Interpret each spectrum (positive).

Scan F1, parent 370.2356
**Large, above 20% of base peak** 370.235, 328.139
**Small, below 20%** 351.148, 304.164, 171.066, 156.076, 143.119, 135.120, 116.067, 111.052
Best ion formula, uncertain: C18H32N3O5+. A better scan would help confirm this. Observed at 150 s.

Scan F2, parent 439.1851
**Large, above 20% of base peak** 439.185 [C24H27N2O6+ precursor]
**Small, below 20%** 437.237, 437.179, 437.138, 436.696, 404.261, 273.102 [C18H13N2O+], 265.104 [C21H13+], 207.122, 206.119 [C12H16NO2+]
Best ion formula, uncertain: C24H27N2O6+. A better scan would help confirm this. Confidence 0.73. Observed at 162 s.

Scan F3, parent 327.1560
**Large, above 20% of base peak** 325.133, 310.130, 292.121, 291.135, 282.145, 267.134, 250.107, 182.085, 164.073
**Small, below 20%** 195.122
Best ion formula, uncertain: C15H23N2O6+. A better scan would help confirm this. Observed at 167 s.

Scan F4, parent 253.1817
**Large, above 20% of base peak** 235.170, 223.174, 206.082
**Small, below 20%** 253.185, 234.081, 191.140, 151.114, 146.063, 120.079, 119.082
Neutral losses: H2O to 235.170. No formula scored well. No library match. Observed at 156 s.

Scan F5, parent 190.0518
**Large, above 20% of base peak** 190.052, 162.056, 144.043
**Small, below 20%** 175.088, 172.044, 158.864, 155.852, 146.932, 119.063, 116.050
Neutral losses: CO to 162.056. Candidate ion formulas, none certain: C10H8NO3+, score 0.78. Top candidate: [M+H]+ of C10H7NO3. If C10H8NO3+: main product ions: 162.056 C9H8NO2+, 144.043 C9H6NO+, 116.050 C8H6N+. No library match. Observed at 187 s.

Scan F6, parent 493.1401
**Large, above 20% of base peak** 493.135 [C19H30N2O9PS+ precursor], 422.103 [C16H25NO8PS+ loss of C3H5NO], 418.105 [C17H25NO7PS+ loss of C2H5NO2], 350.106, 275.071, 241.084, 219.063, 199.074, 178.035 [C5H8NO6+], 130.052
Best ion formula, uncertain: C19H30N2O9PS+. This spectrum alone may not be enough to confirm it. Confidence 0.58. Observed at 159 s.
Possible structures for C19H29N2O9PS [M+H]+ (probability): CC(C)(COP(=O)(O)O)C(O)C(=O)NCCC(=O)NCCSC(=O)Cc1ccc(O)cc1 (in silico) (0.11); other (0.89)

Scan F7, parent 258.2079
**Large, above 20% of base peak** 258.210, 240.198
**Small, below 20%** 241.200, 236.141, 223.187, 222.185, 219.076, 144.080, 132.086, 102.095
Neutral losses: H2O to 240.198, 2 H2O to 222.185. No formula scored well. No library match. Observed at 156 s.

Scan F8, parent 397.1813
**Large, above 20% of base peak** 234.152 [C11H24NO2S+]
**Small, below 20%** 395.249, 395.181, 395.146, 390.859, 237.162, 221.121 [C10H21O3S+], 220.133 [C13H18NO2+], 216.143 [C11H22NOS+], 133.061 [C4H9N2O3+]
Best ion formula, uncertain: C19H29N2O5S+. A better scan would help confirm this. Confidence 0.69. Observed at 176 s.

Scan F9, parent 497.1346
**Large, above 20% of base peak** 350.104, 275.072, 189.035, 130.051 [C5H8NO3+]
**Small, below 20%** 422.104 [C18H20N3O7S+ loss of C2H5NO2], 351.106, 247.078, 179.050, 172.063, 148.041
Likely formula C20H24N4O9S ([M+H]+, ion C20H25N4O9S+). Class: Carboxylic acids and derivatives. Confidence 0.81. Observed at 152 s.

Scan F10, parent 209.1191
**Large, above 20% of base peak** 209.119 [C12H17O3+ precursor], 191.107 [C12H15O2+ loss of H2O], 149.098
**Small, below 20%** 163.113 [C11H15O+ loss of CH2O2], 155.074, 131.086 [C10H11+ loss of C2H6O3], 121.065 [C8H9O+ loss of C4H8O2], 107.087 [C8H11+], 107.049 [C7H7O+], 105.072
Best ion formula, uncertain: C12H17O3+. Confidence 0.63. Observed at 154 s.

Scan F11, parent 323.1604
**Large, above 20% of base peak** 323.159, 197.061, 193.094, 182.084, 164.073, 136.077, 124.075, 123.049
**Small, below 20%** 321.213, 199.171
Best ion formula, uncertain: C16H23N2O5+. A better scan would help confirm this. Some main peaks are unassigned, so the spectrum may be mixed. Observed at 169 s.

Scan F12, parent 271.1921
**Large, above 20% of base peak** 253.179 [C15H25O3+ loss of H2O], 236.175, 235.170 [C15H23O2+ loss of 2 H2O], 223.171 [C14H23O2+ loss of CH4O2]
**Small, below 20%** 241.179 [C14H25O3+ loss of CH2O], 224.171, 205.163, 155.120, 107.086 [C8H11+], 95.086 [C7H11+]
Likely formula C15H26O4 ([M+H]+, ion C15H27O4+). Confidence 0.78. Observed at 157 s.

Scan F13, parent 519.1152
**Large, above 20% of base peak** 519.115 [C20H24N4NaO9S+ precursor], 476.133, 475.126 [C19H24N4NaO7S+ loss of CO2]
**Small, below 20%** 509.098, 338.100, 304.074, 201.064, 194.045 [C9H8NO4+], 189.034, 130.050 [C5H8NO3+]
Likely formula C20H24N4O9S ([M+Na]+, ion C20H24N4NaO9S+). Class: Carboxylic acids and derivatives. Another ion of the same compound would help confirm this. Confidence 0.75. Observed at 153 s.

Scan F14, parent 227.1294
**Large, above 20% of base peak** 227.128 [C12H19O4+ precursor], 209.118 [C12H17O3+ loss of H2O], 191.107 [C12H15O2+ loss of 2 H2O], 167.108 [C10H15O2+ loss of C2H4O2], 149.096 [C10H13O+ loss of C2H6O3], 145.102 [C11H13+ loss of CH6O4], 131.085 [C10H11+ loss of C2H8O4], 85.064 [C5H9O+]
**Small, below 20%** 210.125, 121.103 [C9H13+]
[M+H]+ of C12H18O4; a weak lead is 12-hydroxyjasmonic acid, O=C(O)CC1CCC(=O)C1CC=CCCO or something close to it. Confidence 0.66. Observed at 156 s.
Possible structures for C12H18O4 [M+H]+ (probability): 12-hydroxyjasmonic acid, O=C(O)CC1CCC(=O)C1CC=CCCO (0.43); 4'-hydroxyjasmonic acid, CC(O)C=CCC1C(=O)CCC1CC(=O)O (0.03); other (0.54)

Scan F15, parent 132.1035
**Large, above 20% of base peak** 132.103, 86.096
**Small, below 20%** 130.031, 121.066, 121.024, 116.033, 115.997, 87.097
No formula scored well. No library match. Observed at 161 s.

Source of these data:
Organism or sample type: Mus musculus
Acquired on: maXis
Preparation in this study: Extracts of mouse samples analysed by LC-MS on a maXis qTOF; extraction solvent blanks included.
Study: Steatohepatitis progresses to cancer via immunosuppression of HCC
